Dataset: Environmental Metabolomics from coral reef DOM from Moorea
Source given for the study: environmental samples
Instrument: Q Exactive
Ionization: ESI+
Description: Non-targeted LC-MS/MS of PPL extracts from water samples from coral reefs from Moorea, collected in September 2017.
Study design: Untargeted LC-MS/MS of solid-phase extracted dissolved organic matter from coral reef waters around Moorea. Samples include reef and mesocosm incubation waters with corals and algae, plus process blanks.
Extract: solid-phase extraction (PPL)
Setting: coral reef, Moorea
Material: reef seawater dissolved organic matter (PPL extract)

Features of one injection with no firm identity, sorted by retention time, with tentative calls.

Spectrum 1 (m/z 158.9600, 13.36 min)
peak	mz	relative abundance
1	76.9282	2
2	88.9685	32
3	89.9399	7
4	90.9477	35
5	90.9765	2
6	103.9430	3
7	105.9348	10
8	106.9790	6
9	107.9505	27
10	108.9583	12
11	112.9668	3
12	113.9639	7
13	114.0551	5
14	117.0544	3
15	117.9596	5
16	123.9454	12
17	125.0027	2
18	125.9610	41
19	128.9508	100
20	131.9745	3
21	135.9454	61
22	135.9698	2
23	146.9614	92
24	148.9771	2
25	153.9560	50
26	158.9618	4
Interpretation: Reads as inorganic or metal-containing ion. Confidence 0.80.

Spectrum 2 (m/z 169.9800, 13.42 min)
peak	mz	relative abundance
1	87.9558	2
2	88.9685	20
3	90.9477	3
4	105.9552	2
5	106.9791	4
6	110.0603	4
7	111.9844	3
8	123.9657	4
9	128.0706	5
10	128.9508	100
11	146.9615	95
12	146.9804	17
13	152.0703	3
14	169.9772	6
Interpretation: Reads as inorganic or metal-containing ion. Confidence 0.80.

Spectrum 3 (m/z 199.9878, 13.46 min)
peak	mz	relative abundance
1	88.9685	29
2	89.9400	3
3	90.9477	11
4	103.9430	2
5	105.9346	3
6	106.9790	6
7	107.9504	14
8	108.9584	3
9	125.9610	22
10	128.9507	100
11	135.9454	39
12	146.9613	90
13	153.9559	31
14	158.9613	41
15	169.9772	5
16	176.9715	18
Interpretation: Reads as inorganic or metal-containing ion. Confidence 0.80.

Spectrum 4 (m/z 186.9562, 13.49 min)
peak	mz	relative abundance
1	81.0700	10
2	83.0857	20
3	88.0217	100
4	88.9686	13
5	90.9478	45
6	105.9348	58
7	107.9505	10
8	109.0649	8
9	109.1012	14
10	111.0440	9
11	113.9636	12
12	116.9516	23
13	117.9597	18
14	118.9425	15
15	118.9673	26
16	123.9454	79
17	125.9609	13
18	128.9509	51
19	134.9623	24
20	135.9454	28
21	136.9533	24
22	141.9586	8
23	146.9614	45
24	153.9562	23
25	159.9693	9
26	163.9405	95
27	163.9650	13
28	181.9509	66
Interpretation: Reads as inorganic or metal-containing ion. Confidence 0.80.

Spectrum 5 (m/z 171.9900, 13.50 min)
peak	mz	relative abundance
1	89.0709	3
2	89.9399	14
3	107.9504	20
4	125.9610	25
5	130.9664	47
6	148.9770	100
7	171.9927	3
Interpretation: Reads as inorganic or metal-containing ion. Confidence 0.80.

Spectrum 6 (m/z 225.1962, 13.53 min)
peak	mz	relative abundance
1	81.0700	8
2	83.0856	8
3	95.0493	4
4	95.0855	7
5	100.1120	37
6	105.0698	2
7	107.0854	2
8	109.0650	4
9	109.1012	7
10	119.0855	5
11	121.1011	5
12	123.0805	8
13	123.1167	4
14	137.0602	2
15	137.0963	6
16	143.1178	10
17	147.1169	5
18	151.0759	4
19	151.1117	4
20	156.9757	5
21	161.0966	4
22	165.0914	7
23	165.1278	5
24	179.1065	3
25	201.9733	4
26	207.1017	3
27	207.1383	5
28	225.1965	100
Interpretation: Likely Dicyclohexylurea, O=C(NC1CCCCC1)NC1CCCCC1 or a close isomer (C13H24N2O, [M+H]+). Confidence 0.81.
Peak assignments: 81.0700 C6H9+; 83.0856 C6H11+; 95.0493 C6H7O+; 95.0855 C7H11+; 100.1120 C6H14N+; 105.0698 C8H9+; 107.0854 C8H11+; 109.0650 C7H9O+; 109.1012 C8H13+; 119.0855 C9H11+; 121.1011 C9H13+; 123.0805 C8H11O+; 123.1167 C9H15+; 137.0963 C9H13O+ (loss of C4H12N2); 143.1178 C7H15N2O+ (loss of C6H10); 147.1169 C11H15+ (loss of C2H10N2O); 151.1117 C10H15O+ (loss of C3H10N2); 165.1278 C11H17O+ (loss of C2H8N2); 225.1965 C13H25N2O+ (precursor)
Ranked candidates for C13H24N2O [M+H]+: Dicyclohexylurea, O=C(NC1CCCCC1)NC1CCCCC1: 43%; something else: 57%

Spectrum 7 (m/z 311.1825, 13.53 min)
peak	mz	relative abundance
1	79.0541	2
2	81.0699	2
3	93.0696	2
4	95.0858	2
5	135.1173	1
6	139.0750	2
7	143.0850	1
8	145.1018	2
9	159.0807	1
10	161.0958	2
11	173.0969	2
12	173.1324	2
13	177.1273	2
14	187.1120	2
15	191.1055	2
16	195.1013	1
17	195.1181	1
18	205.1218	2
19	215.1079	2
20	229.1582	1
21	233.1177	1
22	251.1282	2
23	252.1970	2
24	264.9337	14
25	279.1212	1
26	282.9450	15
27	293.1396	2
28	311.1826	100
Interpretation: Best ion formula, uncertain: C15H28NaO5+. Another ion of the same compound would help confirm this.

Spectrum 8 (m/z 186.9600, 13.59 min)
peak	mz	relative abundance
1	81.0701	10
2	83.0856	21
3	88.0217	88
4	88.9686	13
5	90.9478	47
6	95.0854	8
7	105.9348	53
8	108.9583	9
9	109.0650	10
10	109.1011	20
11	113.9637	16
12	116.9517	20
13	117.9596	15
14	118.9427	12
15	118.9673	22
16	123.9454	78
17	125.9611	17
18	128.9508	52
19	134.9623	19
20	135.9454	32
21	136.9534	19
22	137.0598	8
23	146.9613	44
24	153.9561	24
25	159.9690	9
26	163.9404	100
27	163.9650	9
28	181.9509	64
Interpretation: Reads as inorganic or metal-containing ion. Confidence 0.80.

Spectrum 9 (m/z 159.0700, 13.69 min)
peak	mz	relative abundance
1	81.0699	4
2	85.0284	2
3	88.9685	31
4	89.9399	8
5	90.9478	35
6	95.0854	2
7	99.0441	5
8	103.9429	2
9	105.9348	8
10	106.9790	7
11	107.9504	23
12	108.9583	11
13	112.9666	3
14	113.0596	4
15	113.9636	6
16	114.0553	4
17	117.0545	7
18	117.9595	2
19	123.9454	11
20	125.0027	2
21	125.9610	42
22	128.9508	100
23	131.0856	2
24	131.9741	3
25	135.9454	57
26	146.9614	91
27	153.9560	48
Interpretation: Reads as inorganic or metal-containing ion. This scan alone may not settle the call. Confidence 0.78.

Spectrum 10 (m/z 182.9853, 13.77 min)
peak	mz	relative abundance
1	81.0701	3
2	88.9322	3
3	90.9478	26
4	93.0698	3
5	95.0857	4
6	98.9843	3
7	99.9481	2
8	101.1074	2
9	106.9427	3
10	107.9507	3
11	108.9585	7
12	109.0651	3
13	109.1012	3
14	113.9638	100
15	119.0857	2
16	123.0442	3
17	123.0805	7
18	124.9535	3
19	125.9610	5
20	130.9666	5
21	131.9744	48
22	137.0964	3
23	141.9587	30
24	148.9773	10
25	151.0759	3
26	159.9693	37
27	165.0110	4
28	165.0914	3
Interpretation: Probably not a sample metabolite as such: iron adduct ion, FeC5H7N2O2+. This scan alone may not settle the call. Confidence 0.89.

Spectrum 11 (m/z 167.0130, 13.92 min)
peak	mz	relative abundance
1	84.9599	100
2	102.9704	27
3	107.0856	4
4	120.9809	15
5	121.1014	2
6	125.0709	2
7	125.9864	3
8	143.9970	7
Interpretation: Reads as inorganic or metal-containing ion. Confidence 0.80.

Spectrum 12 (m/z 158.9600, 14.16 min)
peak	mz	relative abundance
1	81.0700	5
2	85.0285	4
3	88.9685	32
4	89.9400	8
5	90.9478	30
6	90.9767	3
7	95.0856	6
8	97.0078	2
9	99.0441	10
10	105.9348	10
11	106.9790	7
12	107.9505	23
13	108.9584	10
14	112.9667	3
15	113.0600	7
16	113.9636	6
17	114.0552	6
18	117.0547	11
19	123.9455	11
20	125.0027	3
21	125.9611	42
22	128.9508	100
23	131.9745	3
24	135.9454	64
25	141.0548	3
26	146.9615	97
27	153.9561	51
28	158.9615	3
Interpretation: Reads as inorganic or metal-containing ion. Confidence 0.80.

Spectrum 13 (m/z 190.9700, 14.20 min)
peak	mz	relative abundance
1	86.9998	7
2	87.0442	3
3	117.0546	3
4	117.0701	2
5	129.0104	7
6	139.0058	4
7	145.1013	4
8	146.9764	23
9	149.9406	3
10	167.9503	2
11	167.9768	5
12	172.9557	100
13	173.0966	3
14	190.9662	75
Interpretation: Reads as metal adduct ion. Confidence 0.58.

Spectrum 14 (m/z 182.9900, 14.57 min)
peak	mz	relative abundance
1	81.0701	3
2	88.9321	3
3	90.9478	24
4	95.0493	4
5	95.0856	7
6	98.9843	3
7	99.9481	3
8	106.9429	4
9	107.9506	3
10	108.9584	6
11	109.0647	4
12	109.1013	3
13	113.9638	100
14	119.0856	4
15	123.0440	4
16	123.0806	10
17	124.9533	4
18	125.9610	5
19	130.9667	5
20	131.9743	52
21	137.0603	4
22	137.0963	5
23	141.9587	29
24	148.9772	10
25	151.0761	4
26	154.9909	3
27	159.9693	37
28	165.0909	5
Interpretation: Reads as inorganic or metal-containing ion. Confidence 0.80.

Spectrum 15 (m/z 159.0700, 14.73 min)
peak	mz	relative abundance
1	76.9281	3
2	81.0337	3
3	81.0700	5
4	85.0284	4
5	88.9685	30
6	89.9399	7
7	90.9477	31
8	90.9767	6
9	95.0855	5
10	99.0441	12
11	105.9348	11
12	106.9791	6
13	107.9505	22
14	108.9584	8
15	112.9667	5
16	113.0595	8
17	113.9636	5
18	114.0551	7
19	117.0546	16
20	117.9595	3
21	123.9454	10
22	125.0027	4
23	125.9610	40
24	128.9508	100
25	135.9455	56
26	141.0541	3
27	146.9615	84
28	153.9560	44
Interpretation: Reads as inorganic or metal-containing ion. This scan alone may not settle the call. Confidence 0.78.

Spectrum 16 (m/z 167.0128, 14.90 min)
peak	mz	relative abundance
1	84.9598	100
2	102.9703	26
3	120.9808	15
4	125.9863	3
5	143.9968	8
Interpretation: Reads as inorganic or metal-containing ion. Confidence 0.80.
